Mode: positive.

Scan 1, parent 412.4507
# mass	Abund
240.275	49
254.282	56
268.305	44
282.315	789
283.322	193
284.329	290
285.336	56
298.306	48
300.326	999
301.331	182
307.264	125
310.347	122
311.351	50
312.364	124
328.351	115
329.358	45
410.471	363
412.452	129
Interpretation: Best ion formula, uncertain: C27H58NO+. This scan alone may not settle the call. Eluted at 10.1 min.
Peak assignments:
- 282.315 = C19H40N+ loss of C8H18O
- 300.326 = C19H42NO+ loss of C8H16
- 310.347 = C21H44N+ loss of C6H14O
- 312.364 = C21H46N+ loss of C6H12O
- 412.452 = precursor

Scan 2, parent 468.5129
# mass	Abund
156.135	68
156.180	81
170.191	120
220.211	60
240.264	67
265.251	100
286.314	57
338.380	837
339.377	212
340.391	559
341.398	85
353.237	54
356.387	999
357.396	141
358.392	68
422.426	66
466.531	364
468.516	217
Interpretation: Best ion formula, uncertain: C31H66NO+. Eluted at 10.4 min.
Peak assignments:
- 170.191 = C11H24N+
- 338.380 = C23H48N+ loss of C8H18O
- 356.387 = C23H50NO+ loss of C8H16
- 468.516 = precursor

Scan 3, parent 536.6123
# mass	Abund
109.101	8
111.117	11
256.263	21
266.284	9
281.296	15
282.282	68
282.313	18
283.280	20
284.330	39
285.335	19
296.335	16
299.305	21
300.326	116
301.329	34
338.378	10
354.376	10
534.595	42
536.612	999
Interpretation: Best ion formula, uncertain: C37H78N+. Eluted at 10.1 min.

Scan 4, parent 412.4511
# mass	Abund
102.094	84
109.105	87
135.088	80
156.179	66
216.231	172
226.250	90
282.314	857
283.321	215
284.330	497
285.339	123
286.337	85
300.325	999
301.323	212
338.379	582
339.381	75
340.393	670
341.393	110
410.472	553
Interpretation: Best ion formula, uncertain: C27H58NO+. This scan alone may not settle the call. Eluted at 10.4 min.
Peak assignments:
- 216.231 = C13H30NO+ loss of C14H28
- 282.314 = C19H40N+ loss of C8H18O
- 284.330 = C19H42N+ loss of C8H16O
- 300.325 = C19H42NO+ loss of C8H16
- 338.379 = C23H48N+ loss of C4H10O
- 340.393 = C23H50N+ loss of C4H8O

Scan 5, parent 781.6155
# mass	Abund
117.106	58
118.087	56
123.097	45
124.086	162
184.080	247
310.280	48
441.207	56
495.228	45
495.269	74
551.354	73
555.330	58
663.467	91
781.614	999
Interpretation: By mass alone: 124.086 C6H10N3+, 118.087 C5H12NO2+. Eluted at 10.2 min.

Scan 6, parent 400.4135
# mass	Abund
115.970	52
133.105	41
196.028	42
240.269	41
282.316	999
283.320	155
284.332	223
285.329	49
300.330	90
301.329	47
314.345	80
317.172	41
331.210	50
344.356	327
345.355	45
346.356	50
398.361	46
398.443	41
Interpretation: Best ion formula, uncertain: C25H54NO2+. This scan alone may not settle the call. Eluted at 10.4 min.
Peak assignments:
- 240.269 = C16H34N+ loss of C9H20O2
- 282.316 = C19H40N+ loss of C6H14O2
- 284.332 = C19H42N+ loss of C6H12O2

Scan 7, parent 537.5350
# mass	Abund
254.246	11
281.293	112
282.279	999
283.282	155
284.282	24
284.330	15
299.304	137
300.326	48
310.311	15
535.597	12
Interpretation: [M+H]+ of C34H68N2O2; a weak lead is N-[2-(hexadecanoylamino)ethyl]hexadecanamide, CCCCCCCCCCCCCCCC(=O)NCCNC(=O)CCCCCCCCCCCCCCC or something close to it. Class: Fatty Acyls. Eluted at 10.4 min.
Peak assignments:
- 281.293 = C18H37N2+
- 282.279 = C18H36NO+
- 299.304 = C18H39N2O+
- 300.326 = C19H42NO+
Ranked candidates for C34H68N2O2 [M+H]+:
- N-[2-(hexadecanoylamino)ethyl]hexadecanamide, CCCCCCCCCCCCCCCC(=O)NCCNC(=O)CCCCCCCCCCCCCCC, p=68%
- other, p=32%

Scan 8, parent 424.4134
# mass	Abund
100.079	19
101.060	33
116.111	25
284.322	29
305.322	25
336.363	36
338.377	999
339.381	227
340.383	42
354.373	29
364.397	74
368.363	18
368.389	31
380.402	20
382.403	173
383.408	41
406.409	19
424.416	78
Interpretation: Best ion formula, uncertain: C27H54NO2+. Eluted at 10.3 min.
Peak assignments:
- 338.377 = C23H48N+ loss of C4H6O2
- 382.403 = C25H52NO+ loss of C2H2O
- 424.416 = precursor

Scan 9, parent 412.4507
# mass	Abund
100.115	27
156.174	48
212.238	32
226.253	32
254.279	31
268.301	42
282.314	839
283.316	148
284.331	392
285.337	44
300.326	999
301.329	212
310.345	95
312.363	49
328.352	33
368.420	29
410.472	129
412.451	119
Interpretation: Best ion formula, uncertain: C27H58NO+. Eluted at 10.2 min.
Peak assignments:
- 156.174 = C10H22N+
- 268.301 = C18H38N+ loss of C9H20O
- 282.314 = C19H40N+ loss of C8H18O
- 284.331 = C19H42N+ loss of C8H16O
- 300.326 = C19H42NO+ loss of C8H16
- 310.345 = C21H44N+ loss of C6H14O
- 312.363 = C21H46N+ loss of C6H12O
- 412.451 = precursor

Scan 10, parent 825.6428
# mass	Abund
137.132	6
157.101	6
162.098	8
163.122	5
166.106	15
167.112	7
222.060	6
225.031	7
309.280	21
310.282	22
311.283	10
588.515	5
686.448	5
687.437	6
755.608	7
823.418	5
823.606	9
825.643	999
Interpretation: By mass alone: 157.101 C12H13+, 137.132 C10H17+. Eluted at 10.2 min.

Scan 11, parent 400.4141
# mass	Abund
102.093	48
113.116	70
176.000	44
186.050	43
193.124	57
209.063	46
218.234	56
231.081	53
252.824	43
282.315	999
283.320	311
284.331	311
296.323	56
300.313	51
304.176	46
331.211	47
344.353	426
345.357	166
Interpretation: Best ion formula, uncertain: C25H54NO2+. This scan alone may not settle the call. Eluted at 10.4 min.
Peak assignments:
- 282.315 = C19H40N+ loss of C6H14O2
- 284.331 = C19H42N+ loss of C6H12O2
- 344.353 = C21H46NO2+ loss of C4H8

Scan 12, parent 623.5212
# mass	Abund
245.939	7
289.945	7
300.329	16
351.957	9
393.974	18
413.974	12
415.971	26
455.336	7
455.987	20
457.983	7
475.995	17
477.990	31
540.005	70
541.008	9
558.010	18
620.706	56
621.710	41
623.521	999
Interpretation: Likely inorganic or metal-containing ion. Eluted at 10.4 min.

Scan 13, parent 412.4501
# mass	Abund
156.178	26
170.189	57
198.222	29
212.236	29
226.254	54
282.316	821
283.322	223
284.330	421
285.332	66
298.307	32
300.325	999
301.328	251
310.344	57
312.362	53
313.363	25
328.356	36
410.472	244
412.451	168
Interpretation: Best ion formula, uncertain: C27H58NO+. Eluted at 10.1 min.
Peak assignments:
- 170.189 = C11H24N+
- 226.254 = C15H32N+ loss of C12H26O
- 282.316 = C19H40N+ loss of C8H18O
- 284.330 = C19H42N+ loss of C8H16O
- 300.325 = C19H42NO+ loss of C8H16
- 312.362 = C21H46N+ loss of C6H12O
- 412.451 = precursor

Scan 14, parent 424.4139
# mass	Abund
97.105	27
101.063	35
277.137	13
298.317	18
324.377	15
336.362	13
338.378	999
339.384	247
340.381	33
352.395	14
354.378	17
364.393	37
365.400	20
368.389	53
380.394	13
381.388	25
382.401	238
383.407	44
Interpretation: Best ion formula, uncertain: C27H54NO2+. Eluted at 10.3 min.
Peak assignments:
- 338.378 = C23H48N+ loss of C4H6O2
- 368.389 = C24H50NO+ loss of C3H4O

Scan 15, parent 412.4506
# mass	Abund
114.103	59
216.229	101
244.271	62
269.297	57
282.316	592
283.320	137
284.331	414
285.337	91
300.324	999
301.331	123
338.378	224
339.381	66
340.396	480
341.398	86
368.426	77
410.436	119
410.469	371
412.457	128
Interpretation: Best ion formula, uncertain: C27H58NO+. This scan alone may not settle the call. Eluted at 10.4 min.
Peak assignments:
- 282.316 = C19H40N+ loss of C8H18O
- 284.331 = C19H42N+ loss of C8H16O
- 300.324 = C19H42NO+ loss of C8H16
- 338.378 = C23H48N+ loss of C4H10O
- 340.396 = C23H50N+ loss of C4H8O
- 368.426 = C25H54N+ loss of C2H4O

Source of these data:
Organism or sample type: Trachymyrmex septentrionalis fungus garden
Mass spectrometer: maXis
Study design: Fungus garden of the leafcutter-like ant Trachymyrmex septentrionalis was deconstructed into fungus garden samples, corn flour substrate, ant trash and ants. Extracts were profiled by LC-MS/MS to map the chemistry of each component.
Sample metadata: method: C18 reversed phase, ESI positive, maXis Q-TOF; extract: dichloromethane:methanol 2:1; material: ant trash material
Dataset: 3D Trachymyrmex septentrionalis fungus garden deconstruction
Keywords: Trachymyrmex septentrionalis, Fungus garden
